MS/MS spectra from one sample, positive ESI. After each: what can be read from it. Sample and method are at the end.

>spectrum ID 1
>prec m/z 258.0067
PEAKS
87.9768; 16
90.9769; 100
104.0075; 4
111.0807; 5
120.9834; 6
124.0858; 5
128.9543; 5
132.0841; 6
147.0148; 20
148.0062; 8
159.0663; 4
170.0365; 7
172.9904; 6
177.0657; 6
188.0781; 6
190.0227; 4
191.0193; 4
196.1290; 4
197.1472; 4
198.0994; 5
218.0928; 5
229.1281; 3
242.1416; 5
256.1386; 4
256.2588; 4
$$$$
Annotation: Likely inorganic or metal-containing ion. This scan alone may not settle the call. tR 9.5 min.

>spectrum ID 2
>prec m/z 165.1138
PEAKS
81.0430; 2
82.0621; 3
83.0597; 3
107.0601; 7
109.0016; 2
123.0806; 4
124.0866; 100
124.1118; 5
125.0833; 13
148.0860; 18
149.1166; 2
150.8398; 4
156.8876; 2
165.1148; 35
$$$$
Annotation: Ion formula probably C8H13N4+. This scan alone may not settle the call. tR 9.6 min.
Annotated peaks: 107.0601 C6H7N2+; 124.0866 C6H10N3+; 125.0833 C5H9N4+; 148.0860 C8H10N3+; 165.1148 C8H13N4+ precursor

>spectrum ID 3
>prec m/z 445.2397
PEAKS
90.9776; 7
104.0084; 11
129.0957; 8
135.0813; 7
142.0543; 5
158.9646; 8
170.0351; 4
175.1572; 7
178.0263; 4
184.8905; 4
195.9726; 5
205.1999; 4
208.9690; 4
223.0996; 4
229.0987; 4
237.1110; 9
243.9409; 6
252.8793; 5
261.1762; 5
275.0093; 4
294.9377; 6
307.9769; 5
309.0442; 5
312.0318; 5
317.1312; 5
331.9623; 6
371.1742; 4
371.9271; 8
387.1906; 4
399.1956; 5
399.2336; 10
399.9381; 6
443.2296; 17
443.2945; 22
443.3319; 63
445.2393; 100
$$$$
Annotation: Mass differences fit CH2O2 to 399.2336. Small ions: 135.0813 C9H11O+. No confident formula. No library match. tR 9.8 min.

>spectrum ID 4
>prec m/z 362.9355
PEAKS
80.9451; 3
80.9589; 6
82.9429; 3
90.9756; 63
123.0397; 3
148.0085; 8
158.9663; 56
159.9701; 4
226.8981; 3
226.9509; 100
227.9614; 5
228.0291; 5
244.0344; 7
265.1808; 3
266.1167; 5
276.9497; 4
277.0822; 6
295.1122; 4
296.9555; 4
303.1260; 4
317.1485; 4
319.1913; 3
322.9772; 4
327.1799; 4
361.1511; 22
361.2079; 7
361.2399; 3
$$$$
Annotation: Likely inorganic or metal-containing ion. tR 9.7 min.

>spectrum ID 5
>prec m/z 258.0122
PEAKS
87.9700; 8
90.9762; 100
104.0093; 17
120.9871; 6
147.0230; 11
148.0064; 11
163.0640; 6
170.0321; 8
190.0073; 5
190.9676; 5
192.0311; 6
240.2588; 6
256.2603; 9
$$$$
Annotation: Likely inorganic or metal-containing ion. This scan alone may not settle the call. tR 9.5 min.

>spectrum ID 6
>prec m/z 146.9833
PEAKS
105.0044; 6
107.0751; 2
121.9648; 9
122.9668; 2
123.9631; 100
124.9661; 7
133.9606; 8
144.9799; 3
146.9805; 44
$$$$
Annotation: Likely inorganic or metal-containing ion. tR 9.7 min.

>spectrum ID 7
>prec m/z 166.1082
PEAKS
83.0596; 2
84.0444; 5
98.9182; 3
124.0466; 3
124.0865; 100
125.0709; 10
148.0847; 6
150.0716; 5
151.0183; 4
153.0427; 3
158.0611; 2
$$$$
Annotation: No confident formula. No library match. tR 9.7 min.

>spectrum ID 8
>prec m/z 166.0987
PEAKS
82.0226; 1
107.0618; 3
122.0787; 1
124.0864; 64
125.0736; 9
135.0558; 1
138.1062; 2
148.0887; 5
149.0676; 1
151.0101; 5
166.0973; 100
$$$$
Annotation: Ion formula probably C8H12N3O+. This scan alone may not settle the call. tR 9.7 min.
Annotated peaks: 124.0864 C6H10N3+; 166.0973 C8H12N3O+ precursor
Structure candidates for C8H11N3O [M+H]+, most likely first: N-(2,5-dimethylpyrimidin-4-yl)acetamide, CC(=O)Nc1nc(C)ncc1C (in silico), p=0.04; N-(2,6-dimethylpyrimidin-4-yl)acetamide, CC(=O)Nc1cc(C)nc(C)n1 (in silico), p=0.03; N-(4,6-dimethylpyrimidin-2-yl)acetamide, CC(=O)Nc1nc(C)cc(C)n1, p=0.03; something else, p=0.90

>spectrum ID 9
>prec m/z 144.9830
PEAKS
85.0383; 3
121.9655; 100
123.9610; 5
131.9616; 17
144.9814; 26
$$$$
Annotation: Likely inorganic or metal-containing ion. tR 9.5 min.

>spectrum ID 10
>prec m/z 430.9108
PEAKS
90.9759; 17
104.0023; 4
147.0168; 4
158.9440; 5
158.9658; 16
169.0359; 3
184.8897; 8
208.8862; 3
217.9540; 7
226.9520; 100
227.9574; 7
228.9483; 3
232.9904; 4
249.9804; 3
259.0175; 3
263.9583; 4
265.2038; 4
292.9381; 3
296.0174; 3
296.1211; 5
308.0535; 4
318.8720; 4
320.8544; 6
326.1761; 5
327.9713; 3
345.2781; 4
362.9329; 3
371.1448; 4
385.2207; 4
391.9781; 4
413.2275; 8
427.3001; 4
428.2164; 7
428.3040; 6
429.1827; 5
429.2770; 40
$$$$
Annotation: Likely inorganic or metal-containing ion. This scan alone may not settle the call. tR 9.5 min.

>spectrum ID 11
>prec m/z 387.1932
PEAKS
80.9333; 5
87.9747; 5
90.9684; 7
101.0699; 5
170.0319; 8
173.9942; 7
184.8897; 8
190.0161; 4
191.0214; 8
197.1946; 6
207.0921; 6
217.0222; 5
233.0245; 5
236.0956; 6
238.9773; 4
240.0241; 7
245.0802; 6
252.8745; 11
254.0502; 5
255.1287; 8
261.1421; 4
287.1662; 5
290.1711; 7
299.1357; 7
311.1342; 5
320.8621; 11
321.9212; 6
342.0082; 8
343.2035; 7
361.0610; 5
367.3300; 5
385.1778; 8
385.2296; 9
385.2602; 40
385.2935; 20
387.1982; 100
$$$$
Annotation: Mass differences fit CO2 to 343.2035. Small ions: 101.0699 C4H9N2O+. No confident formula. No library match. tR 9.6 min.

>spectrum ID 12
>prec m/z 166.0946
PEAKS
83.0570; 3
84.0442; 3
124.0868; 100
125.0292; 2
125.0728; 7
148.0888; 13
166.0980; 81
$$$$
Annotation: Ion formula probably C10H13O2+. What was isolated is the M+1 isotope of that ion. tR 9.6 min.

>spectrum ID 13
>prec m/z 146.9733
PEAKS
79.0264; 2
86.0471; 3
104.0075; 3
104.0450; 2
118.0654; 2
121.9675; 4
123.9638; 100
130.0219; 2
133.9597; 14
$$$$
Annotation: Likely inorganic or metal-containing ion. tR 9.7 min.

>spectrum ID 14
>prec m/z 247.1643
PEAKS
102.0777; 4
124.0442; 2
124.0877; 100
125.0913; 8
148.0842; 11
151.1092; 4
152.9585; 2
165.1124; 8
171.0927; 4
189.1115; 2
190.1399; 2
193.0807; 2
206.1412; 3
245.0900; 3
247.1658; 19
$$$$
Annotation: Ion formula probably C12H19N6+. tR 9.8 min.
Annotated peaks: 124.0877 C6H10N3+; 165.1124 C8H13N4+; 247.1658 C12H19N6+ precursor

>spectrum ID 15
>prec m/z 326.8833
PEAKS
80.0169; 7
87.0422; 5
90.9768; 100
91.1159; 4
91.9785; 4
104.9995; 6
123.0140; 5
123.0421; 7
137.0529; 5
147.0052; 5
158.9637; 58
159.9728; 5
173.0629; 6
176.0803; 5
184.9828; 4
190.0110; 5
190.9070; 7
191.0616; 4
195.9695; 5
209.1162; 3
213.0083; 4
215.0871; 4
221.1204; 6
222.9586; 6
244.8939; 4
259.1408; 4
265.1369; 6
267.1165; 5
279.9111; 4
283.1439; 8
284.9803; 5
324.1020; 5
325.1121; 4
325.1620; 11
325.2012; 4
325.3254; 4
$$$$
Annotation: Likely inorganic or metal-containing ion. This scan alone may not settle the call. tR 9.5 min.

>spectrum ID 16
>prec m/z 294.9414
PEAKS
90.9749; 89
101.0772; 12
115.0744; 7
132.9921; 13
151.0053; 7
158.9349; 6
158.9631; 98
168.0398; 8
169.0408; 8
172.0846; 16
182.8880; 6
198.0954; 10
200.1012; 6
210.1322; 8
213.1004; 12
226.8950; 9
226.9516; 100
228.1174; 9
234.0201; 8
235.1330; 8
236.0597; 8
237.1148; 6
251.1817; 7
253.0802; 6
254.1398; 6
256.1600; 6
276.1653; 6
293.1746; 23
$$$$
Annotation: Probably not a sample metabolite as such: salt cluster ion, C4O4F6Na3+. tR 9.5 min.

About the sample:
Instrument: impact
Method: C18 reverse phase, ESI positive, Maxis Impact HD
Run type: standard
Study: Malawi Legume Study
Accession: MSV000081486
